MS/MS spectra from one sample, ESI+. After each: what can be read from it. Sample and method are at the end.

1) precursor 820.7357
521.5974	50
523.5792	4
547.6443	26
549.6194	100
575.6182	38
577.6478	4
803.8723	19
Composition C51H98NO6+; not identified further. A better scan would help confirm this. Elutes at 69.2 min.

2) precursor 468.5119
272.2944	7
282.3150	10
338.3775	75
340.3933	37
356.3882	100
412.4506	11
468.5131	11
Ion formula probably C31H66NO+. Estimated probability 0.52. Elutes at 69.4 min.
Peak formulas, by exact mass: 468.5131 = C31H66NO+ (precursor); 412.4506 = C27H58NO+ (C4H8 lost); 356.3882 = C23H50NO+; 340.3933 = C23H50N+; 338.3775 = C23H48N+; 282.3150 = C19H40N+; 272.2944 = C17H38NO+

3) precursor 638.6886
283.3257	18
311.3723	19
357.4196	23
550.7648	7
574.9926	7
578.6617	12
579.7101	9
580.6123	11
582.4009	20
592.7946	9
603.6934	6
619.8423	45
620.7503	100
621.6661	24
Likely inorganic or metal-containing ion. Estimated probability 0.65. Elutes at 69.6 min.

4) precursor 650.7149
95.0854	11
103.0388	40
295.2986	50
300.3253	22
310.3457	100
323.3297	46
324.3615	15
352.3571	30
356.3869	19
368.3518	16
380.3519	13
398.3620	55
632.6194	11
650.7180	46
Fragments with one fitting formula: 103.0388 C4H7O3+, 95.0854 C7H11+. Elutes at 69.6 min.

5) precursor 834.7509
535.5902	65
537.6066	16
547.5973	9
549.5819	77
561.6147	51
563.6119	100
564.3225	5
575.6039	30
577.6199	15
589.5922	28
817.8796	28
Ion formula probably C52H100NO6+. Estimated probability 0.59. Elutes at 69.7 min.
Peak formulas, by exact mass: 589.5922 = C40H77O2+; 563.6119 = C39H79O+

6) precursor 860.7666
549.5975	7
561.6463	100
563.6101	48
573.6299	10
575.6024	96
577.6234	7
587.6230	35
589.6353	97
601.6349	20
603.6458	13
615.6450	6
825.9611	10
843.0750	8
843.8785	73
Ion formula probably C54H102NO6+. Elutes at 69.8 min.

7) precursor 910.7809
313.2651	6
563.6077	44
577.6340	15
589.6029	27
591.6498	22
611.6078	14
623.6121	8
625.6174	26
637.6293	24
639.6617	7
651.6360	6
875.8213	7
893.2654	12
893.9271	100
Ion formula probably C58H104NO6+. Elutes at 69.8 min.

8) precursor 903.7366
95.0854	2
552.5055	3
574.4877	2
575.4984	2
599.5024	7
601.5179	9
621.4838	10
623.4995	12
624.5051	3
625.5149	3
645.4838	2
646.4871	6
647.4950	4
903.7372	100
C57H100NaO6+; most likely C57H100O6 as [M+Na]+. No structure assigned. Estimated probability 0.89. Elutes at 69.8 min.
Peak formulas, by exact mass: 903.7372 = C57H100NaO6+ (precursor); 645.4838 = C41H66NaO4+; 575.4984 = C35H68NaO4+; 95.0854 = C7H11+

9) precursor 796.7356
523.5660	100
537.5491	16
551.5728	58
Ion formula probably C49H98NO6+. A better scan would help confirm this. Estimated probability 0.70. Elutes at 69.9 min.
Peak formulas, by exact mass: 551.5728 = C37H75O2+

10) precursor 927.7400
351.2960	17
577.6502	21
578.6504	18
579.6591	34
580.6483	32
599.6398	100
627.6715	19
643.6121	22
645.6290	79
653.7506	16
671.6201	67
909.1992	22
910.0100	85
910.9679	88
Ion formula probably C61H99O6+. Elutes at 69.9 min.

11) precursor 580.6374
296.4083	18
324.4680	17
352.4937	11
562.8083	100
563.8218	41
Likely inorganic or metal-containing ion. A better scan would help confirm this. Estimated probability 0.78. Elutes at 69.9 min.

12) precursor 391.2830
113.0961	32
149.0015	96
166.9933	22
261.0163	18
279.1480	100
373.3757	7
Ion formula probably C24H39O4+. A better scan would help confirm this. Much of the strong signal is not assigned to this ion. Elutes at 70.0 min.

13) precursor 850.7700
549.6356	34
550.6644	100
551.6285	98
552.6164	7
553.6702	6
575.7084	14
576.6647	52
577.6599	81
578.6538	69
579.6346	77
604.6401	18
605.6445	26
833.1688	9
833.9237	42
Ion formula probably C53H102NO6+. What was isolated is the M+2 isotope of that ion. Elutes at 70.0 min.

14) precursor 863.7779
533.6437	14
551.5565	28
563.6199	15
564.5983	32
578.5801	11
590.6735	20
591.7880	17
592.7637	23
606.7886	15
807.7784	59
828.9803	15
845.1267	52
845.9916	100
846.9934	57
Ion formula probably C53H103N2O6+. Another ion of the same compound would help confirm this. Elutes at 70.1 min.

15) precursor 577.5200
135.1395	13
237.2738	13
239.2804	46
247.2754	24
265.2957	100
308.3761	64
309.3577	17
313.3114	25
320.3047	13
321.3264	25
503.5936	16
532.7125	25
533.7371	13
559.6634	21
Composition C37H69O4+; not identified further. A better scan would help confirm this. Elutes at 70.2 min.

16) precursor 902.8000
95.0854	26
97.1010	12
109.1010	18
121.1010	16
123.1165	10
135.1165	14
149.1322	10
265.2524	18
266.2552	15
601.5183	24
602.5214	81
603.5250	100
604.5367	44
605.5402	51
Fragments with one fitting formula: 149.1322 C11H17+, 135.1165 C10H15+, 123.1165 C9H15+, 121.1010 C9H13+, 109.1010 C8H13+, 97.1010 C7H13+, 95.0854 C7H11+. Elutes at 70.3 min.

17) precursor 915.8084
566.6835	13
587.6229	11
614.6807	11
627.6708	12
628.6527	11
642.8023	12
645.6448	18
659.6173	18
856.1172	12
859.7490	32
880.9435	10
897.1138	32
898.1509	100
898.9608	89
Ion formula probably C57H107N2O6+. Another ion of the same compound would help confirm this. Elutes at 70.3 min.

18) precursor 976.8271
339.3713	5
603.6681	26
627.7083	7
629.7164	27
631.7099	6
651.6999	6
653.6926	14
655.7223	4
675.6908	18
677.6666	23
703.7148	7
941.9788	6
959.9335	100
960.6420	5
Ion formula probably C63H110NO6+. A better scan would help confirm this. Elutes at 70.4 min.

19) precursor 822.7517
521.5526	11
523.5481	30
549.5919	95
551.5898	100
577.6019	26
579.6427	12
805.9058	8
Ion formula probably C51H100NO6+. A better scan would help confirm this. Elutes at 70.4 min.

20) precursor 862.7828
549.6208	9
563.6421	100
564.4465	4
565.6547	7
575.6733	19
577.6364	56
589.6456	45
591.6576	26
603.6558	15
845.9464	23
Ion formula probably C54H104NO6+. A better scan would help confirm this. Elutes at 70.4 min.

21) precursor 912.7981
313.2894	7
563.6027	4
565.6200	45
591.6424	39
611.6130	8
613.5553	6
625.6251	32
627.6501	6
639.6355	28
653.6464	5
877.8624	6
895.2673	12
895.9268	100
Ion formula probably C58H106NO6+. Elutes at 70.4 min.

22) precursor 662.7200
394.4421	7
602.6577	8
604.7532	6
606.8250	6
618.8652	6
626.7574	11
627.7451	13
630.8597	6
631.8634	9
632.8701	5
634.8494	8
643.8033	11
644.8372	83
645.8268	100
Likely inorganic or metal-containing ion. Estimated probability 0.65. Elutes at 70.4 min.

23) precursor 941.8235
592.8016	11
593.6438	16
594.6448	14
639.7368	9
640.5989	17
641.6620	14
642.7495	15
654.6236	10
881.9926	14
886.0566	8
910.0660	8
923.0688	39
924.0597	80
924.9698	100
Ion formula probably C59H109N2O6+. Another ion of the same compound would help confirm this. Elutes at 70.4 min.

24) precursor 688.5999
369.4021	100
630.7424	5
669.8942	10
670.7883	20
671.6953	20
Ion formula probably C47H78NO2+. A better scan would help confirm this. Much of the strong signal is not assigned to this ion. Elutes at 70.7 min.

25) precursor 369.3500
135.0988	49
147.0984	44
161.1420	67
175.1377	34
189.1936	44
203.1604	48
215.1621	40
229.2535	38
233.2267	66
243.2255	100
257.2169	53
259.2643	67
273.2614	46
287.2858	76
Composition C27H45+; not identified further. A better scan would help confirm this. Much of the strong signal is not assigned to this ion. Elutes at 70.7 min.

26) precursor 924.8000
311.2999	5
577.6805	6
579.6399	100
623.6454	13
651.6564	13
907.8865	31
C59H106NO6+; most likely C59H102O6 as [M+NH4]+. No structure assigned. Estimated probability 0.79. Elutes at 70.7 min.
Peak formulas, by exact mass: 623.6454 = C45H83+; 579.6399 = C40H83O+

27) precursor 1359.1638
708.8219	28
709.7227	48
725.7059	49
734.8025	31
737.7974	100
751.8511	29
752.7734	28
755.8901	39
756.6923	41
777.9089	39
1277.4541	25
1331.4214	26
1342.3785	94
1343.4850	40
Ion formula probably C94H152NO4+. Another ion of the same compound would help confirm this. Much of the strong signal is not assigned to this ion. Elutes at 70.8 min.

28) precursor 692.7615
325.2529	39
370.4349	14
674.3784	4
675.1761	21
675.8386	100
Likely inorganic or metal-containing ion. A better scan would help confirm this. Estimated probability 0.74. Elutes at 70.8 min.

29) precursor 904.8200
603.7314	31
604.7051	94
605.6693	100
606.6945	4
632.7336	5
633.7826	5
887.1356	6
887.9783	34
Ion formula probably C57H108NO6+. What was isolated is the M+2 isotope of that ion. Elutes at 70.9 min.

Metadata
Sample origin: Homo sapiens
MS platform: LTQ Orbitrap Velos
Treatment: icMERS-CoV infection
Method: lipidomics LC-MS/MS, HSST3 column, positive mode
Time: 48 h
Material: primary lung fibroblasts
Data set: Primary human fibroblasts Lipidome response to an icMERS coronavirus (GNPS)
